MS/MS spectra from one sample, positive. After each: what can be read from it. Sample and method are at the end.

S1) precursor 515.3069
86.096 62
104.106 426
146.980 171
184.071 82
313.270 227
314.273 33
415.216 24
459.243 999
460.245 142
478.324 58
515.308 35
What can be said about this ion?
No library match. No formula scored well. Losses from the precursor: C4H8 to 459.243. By mass alone: 86.096 C5H12N+. RT = 400 s

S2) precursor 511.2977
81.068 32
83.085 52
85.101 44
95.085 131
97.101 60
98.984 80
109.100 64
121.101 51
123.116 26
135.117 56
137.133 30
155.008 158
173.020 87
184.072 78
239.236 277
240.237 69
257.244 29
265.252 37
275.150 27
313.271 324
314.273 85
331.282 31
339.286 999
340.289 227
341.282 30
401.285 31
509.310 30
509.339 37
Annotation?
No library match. No formula scored well. By mass alone: 135.117 C10H15+, 121.101 C9H13+, 97.101 C7H13+, 95.085 C7H11+, 83.085 C6H11+. RT = 426 s

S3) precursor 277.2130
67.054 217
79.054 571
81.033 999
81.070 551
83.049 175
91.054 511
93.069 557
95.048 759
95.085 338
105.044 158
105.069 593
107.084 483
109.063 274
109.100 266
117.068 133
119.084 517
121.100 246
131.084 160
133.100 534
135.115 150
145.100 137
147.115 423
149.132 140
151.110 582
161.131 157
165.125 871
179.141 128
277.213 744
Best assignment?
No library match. Ranked ion formulas (unconfirmed): C16H30NaO2+, score 0.11. By mass alone: 81.070 C6H9+, 67.054 C5H7+. RT = 417 s

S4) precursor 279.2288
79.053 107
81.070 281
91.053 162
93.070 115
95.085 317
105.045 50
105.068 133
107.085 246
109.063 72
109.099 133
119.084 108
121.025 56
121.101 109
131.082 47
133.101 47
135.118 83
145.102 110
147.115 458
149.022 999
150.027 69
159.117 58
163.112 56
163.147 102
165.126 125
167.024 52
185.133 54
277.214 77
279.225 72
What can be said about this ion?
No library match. No formula scored well. RT = 427 s

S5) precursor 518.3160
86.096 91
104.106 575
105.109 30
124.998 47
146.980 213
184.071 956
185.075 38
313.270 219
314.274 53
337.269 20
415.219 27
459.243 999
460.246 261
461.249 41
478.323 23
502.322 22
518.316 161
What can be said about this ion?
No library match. No formula scored well. Losses from the precursor: C3H9N to 459.243. By mass alone: 104.106 C5H14NO+, 86.096 C5H12N+. Possible markers: 104.106 (choline). RT = 401 s

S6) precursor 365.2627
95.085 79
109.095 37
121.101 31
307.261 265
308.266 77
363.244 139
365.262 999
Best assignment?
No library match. No formula scored well. By mass alone: 121.101 C9H13+, 95.085 C7H11+. RT = 423 s

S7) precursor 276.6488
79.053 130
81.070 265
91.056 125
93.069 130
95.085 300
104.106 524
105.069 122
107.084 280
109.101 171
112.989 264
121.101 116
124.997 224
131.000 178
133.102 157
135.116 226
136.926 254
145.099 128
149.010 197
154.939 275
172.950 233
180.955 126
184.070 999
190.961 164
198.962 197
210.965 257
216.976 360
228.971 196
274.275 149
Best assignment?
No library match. No formula scored well. RT = 400 s

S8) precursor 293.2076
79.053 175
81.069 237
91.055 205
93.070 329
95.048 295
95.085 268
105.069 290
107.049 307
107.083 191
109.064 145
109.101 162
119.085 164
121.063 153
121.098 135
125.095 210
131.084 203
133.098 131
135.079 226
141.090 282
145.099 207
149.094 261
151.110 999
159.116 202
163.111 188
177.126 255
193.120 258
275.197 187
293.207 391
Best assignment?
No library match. No formula scored well. Losses from the precursor: H2O to 275.197. By mass alone: 95.085 C7H11+, 93.070 C7H9+, 91.055 C7H7+. Possible markers: 91.055 (benzyl or tropylium). RT = 395 s

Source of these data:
Source given for the study: food metagenome
MS platform: maXis
Preparation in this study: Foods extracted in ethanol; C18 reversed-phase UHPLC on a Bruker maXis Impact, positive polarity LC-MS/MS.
Material: food
Extract: ethanol
Method: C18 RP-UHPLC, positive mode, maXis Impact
Dose: 1x dilution
Data set: FOOD Project - Plate 1
